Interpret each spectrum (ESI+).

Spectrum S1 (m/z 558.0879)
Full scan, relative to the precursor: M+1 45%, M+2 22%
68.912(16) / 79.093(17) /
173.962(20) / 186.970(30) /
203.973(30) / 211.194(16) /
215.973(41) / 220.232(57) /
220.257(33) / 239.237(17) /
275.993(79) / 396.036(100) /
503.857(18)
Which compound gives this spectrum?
Reads as inorganic or metal-containing ion. This scan alone may not settle the call. (p = 0.78). tR 146 s. Collision energy 40.

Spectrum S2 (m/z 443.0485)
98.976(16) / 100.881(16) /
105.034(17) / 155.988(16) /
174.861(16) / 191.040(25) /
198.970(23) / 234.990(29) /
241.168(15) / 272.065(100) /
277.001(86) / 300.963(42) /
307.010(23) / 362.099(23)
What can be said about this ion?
No formula scored well. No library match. tR 146 s. Collision energy 40.

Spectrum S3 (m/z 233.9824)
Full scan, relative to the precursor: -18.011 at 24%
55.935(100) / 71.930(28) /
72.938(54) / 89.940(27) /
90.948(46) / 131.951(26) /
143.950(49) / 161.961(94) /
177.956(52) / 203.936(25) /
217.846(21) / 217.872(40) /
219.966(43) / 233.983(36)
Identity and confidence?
Reads as inorganic or metal-containing ion. (p = 0.80). tR 147 s. Collision energy 40.

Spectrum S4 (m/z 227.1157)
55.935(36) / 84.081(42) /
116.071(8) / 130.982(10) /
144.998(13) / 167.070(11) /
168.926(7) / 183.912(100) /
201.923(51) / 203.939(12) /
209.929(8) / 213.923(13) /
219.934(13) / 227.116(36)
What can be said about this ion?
The ion is C12H16N2NaO+. Another ion of the same compound would help confirm this. Some main peaks are unassigned, so the spectrum may be mixed. The spectrum may be mixed. tR 147 s. Collision energy 40.

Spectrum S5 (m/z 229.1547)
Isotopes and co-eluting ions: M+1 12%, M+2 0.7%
58.066(3) (C3H8N+) / 59.074(1) /
60.082(4) (C3H10N+ protonated trimethylamine) / 70.066(16) (C4H8N+ pyrrolinium (proline/pyrrolidine immonium)) /
96.081(1) / 114.055(3) (C5H8NO2+) /
114.092(1) (C6H12NO+) / 116.071(1) /
124.076(3) (C7H10NO+) / 126.091(1) /
142.086(23) (C7H12NO2+) / 170.081(1) (C8H12NO3+) /
221.174(1) / 229.154(100) (C11H21N2O3+ (precursor))
What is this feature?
Likely Tmap, CC(C(=O)N1CCCC1C(=O)[O-])[N+](C)(C)C (C11H21N2O3, [M]+). Likely class: Carboxylic acids and derivatives. (p = 0.70). tR 147 s. Collision energy 40.
Structure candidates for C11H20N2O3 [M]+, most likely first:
Tmap, CC(C(=O)N1CCCC1C(=O)[O-])[N+](C)(C)C 0.70
other 0.30

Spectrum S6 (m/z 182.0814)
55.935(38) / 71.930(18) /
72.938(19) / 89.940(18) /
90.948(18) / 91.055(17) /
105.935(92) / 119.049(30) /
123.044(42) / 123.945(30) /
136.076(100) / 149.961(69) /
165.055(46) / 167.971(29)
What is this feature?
Tentatively Tyrosine, NC(Cc1ccc(O)cc1)C(=O)O (C9H11NO3, [M+H]+). Some main peaks are unassigned, so the spectrum may be mixed. The spectrum may be mixed. tR 147 s. Collision energy 40.

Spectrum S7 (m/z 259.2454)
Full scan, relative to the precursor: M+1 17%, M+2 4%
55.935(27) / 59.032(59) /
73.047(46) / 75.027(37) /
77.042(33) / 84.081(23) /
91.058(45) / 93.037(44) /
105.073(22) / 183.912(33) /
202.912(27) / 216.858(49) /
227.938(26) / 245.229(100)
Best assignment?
No formula scored well. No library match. tR 147 s. Collision energy 40.

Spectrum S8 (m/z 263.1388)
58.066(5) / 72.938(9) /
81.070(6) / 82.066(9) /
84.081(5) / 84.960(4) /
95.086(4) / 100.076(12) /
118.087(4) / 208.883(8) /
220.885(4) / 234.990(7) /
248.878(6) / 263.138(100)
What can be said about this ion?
Tentative composition C14H19N2O3+. The call may need more than this one scan. The spectrum may be mixed. tR 147 s. Collision energy 40.

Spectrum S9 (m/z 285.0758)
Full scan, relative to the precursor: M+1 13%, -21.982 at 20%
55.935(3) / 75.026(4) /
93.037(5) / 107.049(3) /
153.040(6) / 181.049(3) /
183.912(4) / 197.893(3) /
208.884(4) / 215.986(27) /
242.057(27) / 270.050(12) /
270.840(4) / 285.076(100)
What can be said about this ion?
The ion is C16H13O5+. This scan alone may not settle the call. tR 147 s. Collision energy 40.

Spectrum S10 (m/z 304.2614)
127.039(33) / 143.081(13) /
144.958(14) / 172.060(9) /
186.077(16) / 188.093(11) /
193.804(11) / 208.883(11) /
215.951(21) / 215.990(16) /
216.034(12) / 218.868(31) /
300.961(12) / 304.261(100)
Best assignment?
The ion is C18H35NNaO+. Another ion of the same compound would help confirm this. The spectrum may be mixed. tR 147 s. Collision energy 40.

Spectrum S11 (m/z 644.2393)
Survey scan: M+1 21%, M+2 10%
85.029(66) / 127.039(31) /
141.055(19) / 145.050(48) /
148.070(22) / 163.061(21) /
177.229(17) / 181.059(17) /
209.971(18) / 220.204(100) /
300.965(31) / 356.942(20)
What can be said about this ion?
Tentative composition C25H42NO18+. tR 148 s. Collision energy 40.

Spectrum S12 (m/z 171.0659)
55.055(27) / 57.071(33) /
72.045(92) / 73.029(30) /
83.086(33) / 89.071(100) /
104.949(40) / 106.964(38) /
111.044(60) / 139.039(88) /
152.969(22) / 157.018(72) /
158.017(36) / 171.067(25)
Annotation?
Losses from the precursor: CH4O to 139.039, C2H4O2 to 111.044. Fragments with one fitting formula: 111.044 C6H7O2+, 89.071 C3H9N2O+, 83.086 C6H11+, 73.029 C3H5O2+, 57.071 C4H9+, 55.055 C4H7+. No formula scored well. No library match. The spectrum may be mixed. tR 148 s. Collision energy 40.

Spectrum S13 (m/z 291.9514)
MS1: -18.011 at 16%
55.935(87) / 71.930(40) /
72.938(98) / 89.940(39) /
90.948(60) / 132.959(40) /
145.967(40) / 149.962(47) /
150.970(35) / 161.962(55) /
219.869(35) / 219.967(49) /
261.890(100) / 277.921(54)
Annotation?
Reads as inorganic or metal-containing ion. (p = 0.80). tR 148 s. Collision energy 40.

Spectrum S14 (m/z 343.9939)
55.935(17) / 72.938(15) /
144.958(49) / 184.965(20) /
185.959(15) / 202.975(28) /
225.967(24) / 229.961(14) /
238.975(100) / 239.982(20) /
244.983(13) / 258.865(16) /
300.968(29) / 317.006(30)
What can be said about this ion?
Reads as inorganic or metal-containing ion. (p = 0.80). tR 148 s. Collision energy 40.

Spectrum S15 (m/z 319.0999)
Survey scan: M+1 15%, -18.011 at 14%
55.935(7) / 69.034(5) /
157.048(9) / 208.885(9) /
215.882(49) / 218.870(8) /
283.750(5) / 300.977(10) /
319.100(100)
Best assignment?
Losses from the precursor: C6H10O5 to 157.048. Fragments with one fitting formula: 69.034 C4H5O+. No formula scored well. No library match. tR 148 s. Collision energy 40.

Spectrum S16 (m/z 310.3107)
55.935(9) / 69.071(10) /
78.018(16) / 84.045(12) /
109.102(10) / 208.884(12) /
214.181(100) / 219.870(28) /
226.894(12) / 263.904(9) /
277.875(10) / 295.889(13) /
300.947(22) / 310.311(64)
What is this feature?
Fragments with one fitting formula: 109.102 C8H13+, 84.045 C4H6NO+, 69.071 C5H9+. No formula scored well. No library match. The spectrum may be mixed. tR 148 s. Collision energy 40.

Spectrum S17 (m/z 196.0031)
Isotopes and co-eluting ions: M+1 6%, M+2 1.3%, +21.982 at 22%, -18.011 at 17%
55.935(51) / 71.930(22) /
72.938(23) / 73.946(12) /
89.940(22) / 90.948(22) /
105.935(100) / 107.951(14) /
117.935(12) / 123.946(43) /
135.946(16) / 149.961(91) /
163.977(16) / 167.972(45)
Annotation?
Reads as inorganic or metal-containing ion. (p = 0.80). tR 148 s. Collision energy 40.

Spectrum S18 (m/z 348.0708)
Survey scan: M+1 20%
72.938(4) / 97.028(9) (C5H5O2+) /
111.886(3) / 135.825(2) /
136.062(100) (C5H6N5+ protonated adenine) / 300.941(3) /
300.975(4) / 348.071(9) (C10H15N5O7P+ (precursor))
Annotation?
Likely adenosine 5'-monophosphate, Nc1ncnc2c1ncn2C1OC(COP(=O)(O)O)C(O)C1O (C10H14N5O7P, [M+H]+). (p = 0.74). tR 148 s. Collision energy 40.
Structure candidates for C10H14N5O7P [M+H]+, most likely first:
adenosine 5'-monophosphate, Nc1ncnc2c1ncn2C1OC(COP(=O)(O)O)C(O)C1O 0.74
2'-Adenylic acid, Nc1ncnc2c1ncn2C1OC(CO)C(O)C1OP(=O)(O)O 0.05
other 0.21

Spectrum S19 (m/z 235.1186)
55.935(6) / 58.066(4) (C3H8N+) /
72.081(30) (C4H10N+) / 72.938(7) /
86.097(100) (C5H12N+) / 88.076(6) (C4H10NO+) /
90.948(6) / 110.072(9) (C5H8N3+) /
118.087(7) (C5H12NO2+) / 146.060(8) (C9H8NO+) /
160.075(16) (C10H10NO+) / 208.885(4) /
216.786(12) / 220.906(5)
Which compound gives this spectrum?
Tentatively Cyclo(his-pro), O=C1C(Cc2cnc[nH]2)N=C(O)C2CCCN12 (C11H14N4O2, [M+H]+). The call may need more than this one scan. (p = 0.51) The spectrum may be mixed. tR 148 s. Collision energy 40.
Structure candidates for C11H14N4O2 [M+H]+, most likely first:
Cyclo(his-pro), O=C1C(Cc2cnc[nH]2)N=C(O)C2CCCN12 0.51
O=C1NC(Cc2ncc[nH]2)C(=O)N2CCCC12 0.03
other 0.46

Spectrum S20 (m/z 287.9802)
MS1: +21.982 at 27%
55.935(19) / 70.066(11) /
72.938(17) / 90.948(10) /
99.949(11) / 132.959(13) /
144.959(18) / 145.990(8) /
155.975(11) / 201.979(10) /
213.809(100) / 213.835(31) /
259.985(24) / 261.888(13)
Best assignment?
Reads as inorganic or metal-containing ion. (p = 0.65). tR 149 s. Collision energy 40.

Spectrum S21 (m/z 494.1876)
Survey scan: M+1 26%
106.065(13) (C7H8N+) / 108.081(20) (C7H10N+) /
115.142(10) / 134.060(29) (C8H8NO+) /
152.071(100) (C8H10NO2+) / 170.081(55) (C8H12NO3+) /
213.764(11) / 213.802(55) /
213.842(26) / 213.909(11) /
300.963(20) / 308.074(10) (C11H16O10+•) /
332.133(21) / 494.187(47) (C20H32NO13+ (precursor))
Best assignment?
Tentative composition C20H32NO13+. (p = 0.51). tR 149 s. Collision energy 40.
Structure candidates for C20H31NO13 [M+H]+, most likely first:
Cc1ncc(COC2OC(CO)C(OC3OC(CO)C(O)C(O)C3O)C(O)C2O)c(CO)c1O 0.37
other 0.63

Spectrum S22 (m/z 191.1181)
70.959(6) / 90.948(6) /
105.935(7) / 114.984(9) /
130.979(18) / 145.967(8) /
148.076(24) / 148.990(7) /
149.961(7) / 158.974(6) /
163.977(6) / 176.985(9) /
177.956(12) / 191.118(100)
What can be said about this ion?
Reads as inorganic or metal-containing ion. (p = 0.80) The spectrum may be mixed. tR 149 s. Collision energy 40.

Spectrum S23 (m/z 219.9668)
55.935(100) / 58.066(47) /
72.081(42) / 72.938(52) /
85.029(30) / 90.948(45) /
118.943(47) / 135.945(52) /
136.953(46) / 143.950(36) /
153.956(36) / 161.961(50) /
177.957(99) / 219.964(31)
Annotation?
Reads as inorganic or metal-containing ion. (p = 0.80) The spectrum may be mixed. tR 149 s. Collision energy 40.

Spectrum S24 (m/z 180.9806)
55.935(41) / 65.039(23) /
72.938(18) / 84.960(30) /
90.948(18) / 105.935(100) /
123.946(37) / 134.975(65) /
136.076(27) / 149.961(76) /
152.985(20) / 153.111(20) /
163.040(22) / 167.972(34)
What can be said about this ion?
Reads as inorganic or metal-containing ion. (p = 0.80) The spectrum may be mixed. tR 149 s. Collision energy 40.

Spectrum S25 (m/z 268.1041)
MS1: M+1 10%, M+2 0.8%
136.061(100) (C5H6N5+ protonated adenine) / 268.104(14) (C10H14N5O4+ (precursor))
Which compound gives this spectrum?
Likely Adenosine, Nc1ncnc2c1ncn2C1OC(CO)C(O)C1O (C10H13N5O4, [M+H]+). (p = 0.75). tR 149 s. Collision energy 40.
Structure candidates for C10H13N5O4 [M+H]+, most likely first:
Adenosine, Nc1ncnc2c1ncn2C1OC(CO)C(O)C1O 0.75
other 0.25

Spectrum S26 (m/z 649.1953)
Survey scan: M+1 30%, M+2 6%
100.944(4) / 201.038(4) (C6H10NaO6+) /
245.915(4) / 260.178(3) (C17H24O2+•) /
300.954(10) (C2H5O17+) / 328.893(4) /
347.095(5) (C12H20NaO10+) / 365.106(8) (C12H22NaO11+) /
407.118(4) / 649.194(100) (C25H38NaO18+ (precursor))
What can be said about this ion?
Tentative composition C25H38NaO18+. (p = 0.83). tR 149 s. Collision energy 40.

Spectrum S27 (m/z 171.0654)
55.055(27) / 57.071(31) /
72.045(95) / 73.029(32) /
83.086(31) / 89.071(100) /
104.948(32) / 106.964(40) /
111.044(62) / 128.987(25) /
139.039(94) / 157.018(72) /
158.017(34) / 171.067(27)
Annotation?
Losses from the precursor: CH4O to 139.039, C2H4O2 to 111.044. Fragments with one fitting formula: 111.044 C6H7O2+, 89.071 C3H9N2O+, 83.086 C6H11+, 73.029 C3H5O2+, 57.071 C4H9+, 55.055 C4H7+. No formula scored well. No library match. The spectrum may be mixed. tR 150 s. Collision energy 40.

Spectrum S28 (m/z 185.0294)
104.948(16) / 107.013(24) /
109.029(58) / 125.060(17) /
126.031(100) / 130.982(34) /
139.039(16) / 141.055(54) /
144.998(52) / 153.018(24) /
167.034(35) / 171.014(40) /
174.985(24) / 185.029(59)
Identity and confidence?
No formula scored well. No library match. The spectrum may be mixed. tR 150 s. Collision energy 40.

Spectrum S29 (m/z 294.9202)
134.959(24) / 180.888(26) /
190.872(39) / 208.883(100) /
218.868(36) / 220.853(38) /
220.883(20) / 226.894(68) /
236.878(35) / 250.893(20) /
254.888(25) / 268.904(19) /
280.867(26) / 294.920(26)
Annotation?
Reads as inorganic or metal-containing ion. (p = 0.80) The spectrum may be mixed. tR 150 s. Collision energy 40.

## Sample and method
Source: Triticum aestivum
Acquired on: Thermo Q Exactive HF-X Orbitrap
Method: positive polarity, C18
Material: grain
Strain: Zhengmai 7698
Extract: 80% methanol
Run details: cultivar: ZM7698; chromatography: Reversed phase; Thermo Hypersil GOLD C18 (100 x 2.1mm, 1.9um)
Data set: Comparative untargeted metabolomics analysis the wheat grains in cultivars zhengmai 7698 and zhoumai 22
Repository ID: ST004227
